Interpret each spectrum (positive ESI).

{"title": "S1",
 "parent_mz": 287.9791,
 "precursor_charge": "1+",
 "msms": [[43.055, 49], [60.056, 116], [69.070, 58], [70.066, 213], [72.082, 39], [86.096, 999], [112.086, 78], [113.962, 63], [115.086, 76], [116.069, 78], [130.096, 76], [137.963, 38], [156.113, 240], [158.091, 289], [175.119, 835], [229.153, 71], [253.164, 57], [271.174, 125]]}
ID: Small ions: 86.096 C5H12N+, 70.066 C4H8N+, 69.070 C5H9+. No formula scored well. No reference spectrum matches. RT 1.3 min.

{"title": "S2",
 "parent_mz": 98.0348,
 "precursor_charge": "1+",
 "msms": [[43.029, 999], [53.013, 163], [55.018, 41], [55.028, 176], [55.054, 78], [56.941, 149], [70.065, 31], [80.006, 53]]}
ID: C3H4N3O+; most likely C3H3N3O as [M+H]+. No structure assigned. (p = 0.83). RT 1.4 min.
Fragment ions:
- 55.028 C2H3N2+
- 53.013 C2HN2+

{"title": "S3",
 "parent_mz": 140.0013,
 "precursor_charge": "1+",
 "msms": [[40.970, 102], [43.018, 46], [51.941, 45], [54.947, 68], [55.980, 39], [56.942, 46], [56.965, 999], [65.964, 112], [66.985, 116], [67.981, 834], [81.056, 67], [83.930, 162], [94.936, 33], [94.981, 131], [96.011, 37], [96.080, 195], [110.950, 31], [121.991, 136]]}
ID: Best ion formula, uncertain: C2H6NO4S+. Much of the strong signal is not assigned to this ion. RT 1.5 min.

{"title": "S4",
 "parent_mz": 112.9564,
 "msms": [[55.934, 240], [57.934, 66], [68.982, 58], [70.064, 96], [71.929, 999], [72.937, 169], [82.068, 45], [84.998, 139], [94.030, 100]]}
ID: Reads as inorganic or metal-containing ion. (p = 0.80). RT 1.5 min.

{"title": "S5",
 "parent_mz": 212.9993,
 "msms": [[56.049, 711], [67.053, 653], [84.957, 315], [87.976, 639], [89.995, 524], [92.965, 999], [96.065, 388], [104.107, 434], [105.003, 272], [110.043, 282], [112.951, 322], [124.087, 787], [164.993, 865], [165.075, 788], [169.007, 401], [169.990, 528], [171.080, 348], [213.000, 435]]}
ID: No formula scored well. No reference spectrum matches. RT 1.4 min.

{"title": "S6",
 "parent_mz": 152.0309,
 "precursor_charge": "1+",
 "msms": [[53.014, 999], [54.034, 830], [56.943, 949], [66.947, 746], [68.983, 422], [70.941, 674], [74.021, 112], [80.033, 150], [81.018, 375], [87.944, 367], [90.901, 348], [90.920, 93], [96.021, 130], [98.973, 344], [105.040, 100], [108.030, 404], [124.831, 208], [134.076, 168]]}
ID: Small ions: 54.034 C3H4N+. No formula scored well. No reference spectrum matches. RT 1.6 min.

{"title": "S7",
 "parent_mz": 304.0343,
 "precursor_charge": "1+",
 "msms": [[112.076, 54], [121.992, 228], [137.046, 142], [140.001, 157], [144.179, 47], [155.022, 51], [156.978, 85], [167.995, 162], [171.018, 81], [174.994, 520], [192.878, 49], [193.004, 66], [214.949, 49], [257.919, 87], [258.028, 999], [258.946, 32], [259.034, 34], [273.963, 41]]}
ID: Neutral losses: CH2O2 to 258.028. Formula candidates: C10H11ClN3O6+ (score 0.08, explains 80%). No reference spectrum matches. RT 1.5 min.

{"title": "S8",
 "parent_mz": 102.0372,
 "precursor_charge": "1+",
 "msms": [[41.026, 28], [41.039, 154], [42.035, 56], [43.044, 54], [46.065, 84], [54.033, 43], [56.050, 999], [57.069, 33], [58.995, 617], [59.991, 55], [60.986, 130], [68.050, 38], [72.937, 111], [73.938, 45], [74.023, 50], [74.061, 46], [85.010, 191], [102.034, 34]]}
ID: C4H8NS+; most likely C4H7NS as [M+H]+. No structure assigned. (p = 0.84). RT 1.3 min.
Fragment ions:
- 85.010 C4H5S+
- 59.991 CH2NS+
- 58.995 C2H3S+
- 56.050 C3H6N+
- 54.033 C3H4N+
- 41.039 C3H5+

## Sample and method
Organism: Homo sapiens
Acquired on: 6545 Q-TOF LC/MS
Method: reversed-phase LC
Dose: 5 uL injection
Study: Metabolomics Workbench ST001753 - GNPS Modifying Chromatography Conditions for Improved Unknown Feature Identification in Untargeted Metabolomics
Keywords: GNPS
